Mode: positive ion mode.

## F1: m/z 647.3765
151.0757 <1980> "C9H11O2+"
152.0819 <578>
184.0724 <384>
321.2745 <397>
471.2705 <444> "C26H40NaO6+"
471.3456 <10000> "C30H47O4+"
472.3485 <3835>
473.3637 <621>
487.3108 <451>
647.3752 <2297> "C34H56NaO10+ (precursor)"
-> Ion C34H56NaO10+, likely [M+Na]+ of C34H56O10; structure open. Elutes at 390 s.

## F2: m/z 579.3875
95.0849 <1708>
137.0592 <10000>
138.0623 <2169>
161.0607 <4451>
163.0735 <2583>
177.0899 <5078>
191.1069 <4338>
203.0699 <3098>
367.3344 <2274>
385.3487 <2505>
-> Low-mass fragments fit 95.0849 C7H11+. No confident formula. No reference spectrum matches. Elutes at 427 s.

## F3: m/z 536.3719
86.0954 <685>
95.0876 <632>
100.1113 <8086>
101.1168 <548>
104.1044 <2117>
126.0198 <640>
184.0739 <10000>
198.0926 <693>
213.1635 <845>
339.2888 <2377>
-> Composition C27H55NO7P+; not identified further. This scan alone may not settle the call. Elutes at 429 s.

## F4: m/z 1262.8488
165.0903 <3411> "C10H13O2+"
166.0949 <405>
429.3707 <10000> "C29H49O2+"
430.3737 <3645>
431.3830 <610>
605.4023 <3027>
606.4171 <818>
623.4113 <353>
640.4474 <359>
645.3953 <2312>
-> Best ion formula, uncertain: C70H120NO18+. This ion alone may not settle the call. Elutes at 451 s.

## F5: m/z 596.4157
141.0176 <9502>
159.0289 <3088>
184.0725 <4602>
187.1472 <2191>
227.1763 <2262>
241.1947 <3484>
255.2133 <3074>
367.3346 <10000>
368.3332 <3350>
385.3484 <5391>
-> No confident formula. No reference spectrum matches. Elutes at 415 s.

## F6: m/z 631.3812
109.1021 <641>
151.0750 <1190> "C9H11O2+"
184.0678 <509>
199.0219 <1570>
215.1434 <385>
455.3494 <10000>
456.3515 <2991>
457.3596 <712>
613.3932 <424>
631.3802 <1026> "C34H56NaO9+ (precursor)"
-> Best ion formula, uncertain: C34H56NaO9+. This ion alone may not settle the call. Elutes at 440 s.

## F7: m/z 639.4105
108.0879 <1132>
135.1118 <986>
165.0903 <10000> "C10H13O2+"
166.0926 <1635>
184.0753 <1663>
257.2212 <1178>
337.2463 <950>
401.3409 <1215> "C27H45O2+"
427.3582 <1398>
428.3508 <1087>
-> Best ion formula, uncertain: C35H59O10+. This scan alone may not settle the call. Elutes at 406 s.

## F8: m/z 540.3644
86.0946 <671>
104.1065 <3862> "C5H14NO+"
105.0410 <403>
105.1106 <533>
124.9994 <1520> "C2H6O4P+"
184.0722 <10000> "C5H15NO4P+"
185.0764 <886>
258.1157 <732>
353.6808 <386>
540.3642 <439> "C26H55NO8P+ (precursor)"
-> [M+H]+ of C26H54NO8P; a weak lead is CCCCCCCCCCCCCCCCOCC(COP(=O)([O-])OCC[N+](C)(C)C)OC(=O)OC or something close to it. Class: Glycerophospholipids. Elutes at 406 s.
Structure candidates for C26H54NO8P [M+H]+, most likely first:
CCCCCCCCCCCCOCC(COP(=O)([O-])OCC[N+](C)(C)C)OCCCCC(=O)OC 8%
CCCCCCCCCCCCCCCCOCC(COP(=O)([O-])OCC[N+](C)(C)C)OC(=O)OC 5%
not listed 87%

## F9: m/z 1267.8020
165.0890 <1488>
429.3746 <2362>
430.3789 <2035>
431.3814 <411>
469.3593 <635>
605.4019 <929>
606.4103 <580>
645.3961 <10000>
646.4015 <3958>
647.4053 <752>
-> Best ion formula, uncertain: C70H116NaO18+. Some main peaks are unassigned, so the spectrum may be mixed. Elutes at 451 s.

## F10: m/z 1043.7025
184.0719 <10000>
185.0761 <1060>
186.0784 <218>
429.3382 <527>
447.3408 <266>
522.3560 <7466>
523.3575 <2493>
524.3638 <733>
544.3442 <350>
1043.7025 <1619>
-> Composition C52H105N2O14P2+; not identified further. Elutes at 404 s.

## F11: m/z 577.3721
97.0652 <2717> "C6H9O+"
109.0648 <3140> "C7H9O+"
109.1009 <713> "C8H13+"
135.1173 <686> "C10H15+"
141.0180 <4961> "C6H5O4+"
184.0736 <1511>
383.3307 <1742> "C27H43O+"
401.3408 <10000> "C27H45O2+"
402.3442 <2800>
403.3501 <663>
-> Ion C33H53O8+, likely [M+H]+ of C33H52O8; structure open. Class: Steroids and steroid derivatives. Elutes at 406 s.
Structure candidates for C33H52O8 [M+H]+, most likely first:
CC(CCCC(C)C1CCC2C3CCC4=CC(=O)CCC4(C)C3CCC12C)COC1OC(C(=O)O)C(O)C(O)C1O (in silico) 13%
not listed 87%

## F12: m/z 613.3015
184.0731 <1008>
271.1435 <322>
301.1568 <458> "C22H21O+"
311.1411 <275>
313.1548 <10000> "C18H21N2O3+"
314.1575 <1913>
-> [M+H]+ of C35H40N4O6; a weak lead is C=CC1=C(C)C(=Cc2[nH]c(Cc3[nH]c(C=C4NC(=O)C(C=C)=C4C)c(C)c3CCC(=O)OC)c(CCC(=O)OC)c2C)NC1=O or something close to it. Class: Tetrapyrroles and derivatives. Elutes at 412 s.
Structure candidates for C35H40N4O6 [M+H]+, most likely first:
C=CC1=C(C)C(=Cc2[nH]c(Cc3[nH]c(C=C4NC(=O)C(C)=C4C=C)c(C)c3CCC(=O)OC)c(CCC(=O)OC)c2C)NC1=O 30%
C=CC1=C(C)C(=O)NC1=Cc1[nH]c(Cc2[nH]c(C=C3NC(=O)C(C)=C3C=C)c(C)c2CCC(=O)OC)c(CCC(=O)OC)c1C 17%
C=CC1=C(C)C(=Cc2[nH]c(Cc3[nH]c(C=C4NC(=O)C(C=C)=C4C)c(C)c3C(C)CC(=O)O)c(C(C)CC(=O)O)c2C)NC1=O 8%
C=CC1=C(C)C(=Cc2[nH]c(Cc3[nH]c(C=C4NC(=O)C(C=C)=C4C)c(C)c3CCC(=O)OC)c(CCC(=O)OC)c2C)NC1=O 7%
C=CC1=C(C)C(=O)NC1=Cc1[nH]c(Cc2[nH]c(C=C3NC(=O)C(C)=C3C=C)c(C)c2CC(C)C(=O)O)c(CC(C)C(=O)O)c1C 4%
not listed 34%

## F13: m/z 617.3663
137.0553 <862>
165.0938 <1299>
181.0143 <966>
184.0701 <1190>
199.0234 <1591> "C8H7O6+"
441.2323 <698>
441.2690 <771>
441.3332 <10000> "C27H46NaO3+"
442.3401 <2642> "C27H47NaO3+•"
617.3705 <2162> "C33H54NaO9+ (precursor)"
-> Best ion formula, uncertain: C33H54NaO9+. Elutes at 429 s.

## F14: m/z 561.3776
141.0174 <10000> "C6H5O4+"
161.1326 <2644> "C12H17+"
175.1496 <2520>
184.0725 <1981> "C9H12O4+•"
203.1792 <2314> "C15H23+"
215.1788 <2549> "C16H23+"
257.2269 <2086> "C19H29+"
385.3465 <6538> "C27H45O+"
386.3500 <2419>
561.3796 <2155> "C33H53O7+ (precursor)"
-> Best ion formula, uncertain: C33H53O7+. Elutes at 405 s.

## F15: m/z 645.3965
165.0895 <2052> "C10H13O2+"
166.0939 <1055>
167.0963 <304>
184.0703 <692>
199.0203 <1700> "C6H8NaO6+"
469.3653 <10000>
470.3674 <3379>
471.3718 <804>
487.3145 <294>
645.3990 <1477> "C35H58NaO9+ (precursor)"
-> Best ion formula, uncertain: C35H58NaO9+. This scan alone may not settle the call. Elutes at 450 s.

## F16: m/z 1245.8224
165.0901 <5493> "C10H13O2+"
166.0941 <417>
341.1242 <300>
429.3728 <10000> "C29H49O2+"
430.3757 <3210>
431.3815 <505>
587.3912 <310>
605.4035 <1432>
606.4070 <597>
-> Best ion formula, uncertain: C70H117O18+. Elutes at 450 s.

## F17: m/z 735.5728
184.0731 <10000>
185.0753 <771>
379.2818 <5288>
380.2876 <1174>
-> Formula candidates: C39H79N2O10+, score 0.23. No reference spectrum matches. Elutes at 500 s.

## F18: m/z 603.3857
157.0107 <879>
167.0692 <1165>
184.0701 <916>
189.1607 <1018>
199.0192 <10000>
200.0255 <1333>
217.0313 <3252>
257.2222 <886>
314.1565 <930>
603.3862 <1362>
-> Best ion formula, uncertain: C33H56NaO8+. This scan alone may not settle the call. Elutes at 408 s.

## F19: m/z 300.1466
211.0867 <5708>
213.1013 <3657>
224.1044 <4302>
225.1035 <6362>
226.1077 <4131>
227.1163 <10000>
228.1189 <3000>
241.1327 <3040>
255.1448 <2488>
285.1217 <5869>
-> No confident formula. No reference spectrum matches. Elutes at 431 s.

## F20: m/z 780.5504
86.0967 <313>
146.9812 <2827> "C2H5NaO4P+"
184.0725 <10000>
185.0784 <340>
575.4993 <363>
597.4828 <964>
598.4846 <381>
721.4774 <996> "C39H71NaO8P+ (C3H9N lost)"
722.4837 <510>
780.5477 <1256> "C42H80NNaO8P+ (precursor)"
-> Best ion formula, uncertain: C42H80NNaO8P+. Class: Glycerophospholipids. Elutes at 498 s.

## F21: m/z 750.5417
131.0825 <1010>
184.0719 <10000> "C5H15NO4P+"
185.0763 <1125>
361.2719 <5762> "C23H37O3+"
362.2773 <1428>
387.2932 <2454>
388.2921 <901>
390.2802 <1553>
609.5148 <1281>
613.5474 <1414>
-> Composition C43H77NO7P+; not identified further. Class: Glycerophospholipids. This scan alone may not settle the call. Elutes at 524 s.

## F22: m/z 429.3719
109.1009 <310>
137.0956 <1194> "C9H13O+"
163.0755 <416> "C10H11O2+"
165.0902 <10000> "C10H13O2+"
166.0936 <1062>
205.1219 <399>
-> Ion C29H49O2+, likely [M+H]+ of C29H48O2; structure open. Class: Prenol lipids. Elutes at 449 s.
Structure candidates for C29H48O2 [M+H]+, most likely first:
Cc1c(C)c2c(c(C)c1O)CCC(C)(C=CCC(C)CCCC(C)CCCC(C)C)O2 19%
Cc1c(C)c2c(c(C)c1O)CCC(C)(CCCC(C)CCCC(C)CCC1CC1C)O2 5%
C=C(C)C(CCC(C)CCCC(C)C)CCC1(C)CCc2c(C)c(O)c(C)c(C)c2O1 4%
CCCCCCCCCCCCCC=CCC1(C)CCc2c(C)c(O)c(C)c(C)c2O1 3%
not listed 69%

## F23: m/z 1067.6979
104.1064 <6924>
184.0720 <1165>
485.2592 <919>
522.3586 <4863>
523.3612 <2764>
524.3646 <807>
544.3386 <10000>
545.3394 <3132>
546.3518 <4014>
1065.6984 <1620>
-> Best ion formula, uncertain: C52H104N2NaO14P2+. What was isolated is the M+2 isotope of that ion. Elutes at 410 s.

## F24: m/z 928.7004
184.0736 <10000> "C5H15NO4P+"
185.0796 <348>
524.3712 <6523> "C26H55NO7P+"
525.3751 <1813>
-> Probably PS 46:2, C52H98NO10P, as [M+H]+. Elutes at 435 s.

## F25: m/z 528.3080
126.0175 <1064> "C5H4NO3+"
160.1205 <953>
165.0901 <10000> "C10H13O2+"
166.0953 <2043>
177.1574 <875>
184.0775 <1786>
189.1600 <995>
337.2762 <1064> "C24H35N+•"
397.2247 <978>
471.2477 <721> "C24H40O7P+ (C3H7N lost)"
-> Ion C27H47NO7P+, likely [M+H]+ of C27H46NO7P; structure open. Class: Glycerophospholipids. This scan alone may not settle the call. Elutes at 393 s.

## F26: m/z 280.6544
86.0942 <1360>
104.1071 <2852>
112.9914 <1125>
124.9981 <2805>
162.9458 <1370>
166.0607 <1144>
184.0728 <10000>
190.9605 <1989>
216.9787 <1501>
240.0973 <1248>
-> Reads as inorganic or metal-containing ion. This scan alone may not settle the call. Elutes at 405 s.

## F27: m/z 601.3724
141.0211 <1149>
149.1317 <575> "C11H17+"
165.0909 <10000> "C10H13O2+"
166.0923 <641>
199.0207 <1209>
205.1220 <780> "C13H17O2+"
217.0309 <1224>
341.1222 <1781> "C16H21O8+"
425.3391 <1290> "C29H45O2+"
426.3424 <506>
-> Best ion formula, uncertain: C35H53O8+. This scan alone may not settle the call. Elutes at 416 s.

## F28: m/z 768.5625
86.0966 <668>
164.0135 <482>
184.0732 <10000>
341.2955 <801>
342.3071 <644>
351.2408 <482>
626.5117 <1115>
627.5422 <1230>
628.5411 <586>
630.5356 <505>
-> Neutral losses: C2H8NO4P to 627.5422. Low-mass fragments fit 86.0966 C5H12N+. No confident formula. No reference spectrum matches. Elutes at 457 s.

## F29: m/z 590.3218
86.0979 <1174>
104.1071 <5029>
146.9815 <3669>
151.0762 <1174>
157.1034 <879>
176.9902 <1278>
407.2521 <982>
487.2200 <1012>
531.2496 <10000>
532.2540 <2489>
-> Composition C30H50NNaO7P+; not identified further. Elutes at 387 s.

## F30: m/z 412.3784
85.0622 <693>
102.0937 <1587>
121.1067 <725>
184.0750 <1208>
255.2310 <10000> "C16H31O2+"
256.2363 <1298>
272.2623 <822>
312.2904 <5986>
313.2890 <1660> "C23H37+ (C2H13NO3 lost)"
337.2055 <959>
-> Composition C25H50NO3+; not identified further. Class: Fatty Acyls. This scan alone may not settle the call. Elutes at 436 s.

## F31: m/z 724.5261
95.0851 <1661> "C7H11+"
107.0830 <1212>
119.0838 <1422>
133.1015 <2292> "C10H13+"
184.0710 <3521>
203.1749 <2725>
266.2886 <1371>
279.2679 <1661> "C19H35O+"
361.2724 <10000> "C23H37O3+"
364.2585 <2627> "C18H39NO4P+"
-> Ion C41H75NO7P+, likely [M+H]+ of C41H74NO7P; structure open. Class: Glycerophospholipids. This scan alone may not settle the call. Elutes at 488 s.

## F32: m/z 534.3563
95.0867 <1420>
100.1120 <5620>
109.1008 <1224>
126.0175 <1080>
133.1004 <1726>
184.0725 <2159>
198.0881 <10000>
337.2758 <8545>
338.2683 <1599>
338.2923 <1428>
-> Low-mass fragments fit 133.1004 C10H13+, 126.0175 C5H4NO3+, 109.1008 C8H13+, 100.1120 C6H14N+. No confident formula. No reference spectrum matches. Elutes at 398 s.

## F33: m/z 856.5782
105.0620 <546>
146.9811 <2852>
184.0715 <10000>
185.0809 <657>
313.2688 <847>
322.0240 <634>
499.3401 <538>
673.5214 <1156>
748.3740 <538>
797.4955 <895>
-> A weak lead: PC 42:10, C50H80NO8P, [M+H]+. What was isolated is the M+2 isotope of that ion. Elutes at 499 s.

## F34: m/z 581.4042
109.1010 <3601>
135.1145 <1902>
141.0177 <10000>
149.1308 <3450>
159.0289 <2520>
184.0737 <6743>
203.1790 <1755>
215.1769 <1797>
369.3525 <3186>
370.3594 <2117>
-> Low-mass fragments fit 109.1010 C8H13+. No confident formula. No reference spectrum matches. Elutes at 409 s.

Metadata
Sample origin: Mus musculus
Mass spectrometer: maXis
Preparation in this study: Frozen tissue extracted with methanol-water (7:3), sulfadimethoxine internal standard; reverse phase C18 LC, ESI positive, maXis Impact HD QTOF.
Sample: health: healthy; method: C18 reverse phase, ESI positive, maXis Impact HD; treatment: vehicle gavage; material: gall bladder; background: antibiotic treated (ampicillin, vancomycin, neomycin, metronidazole); extract: methanol-water (7:3)
Study: Antibiotic Mice All Tissue
Keywords: Antibiotics, Bile Acids, Mice tissue
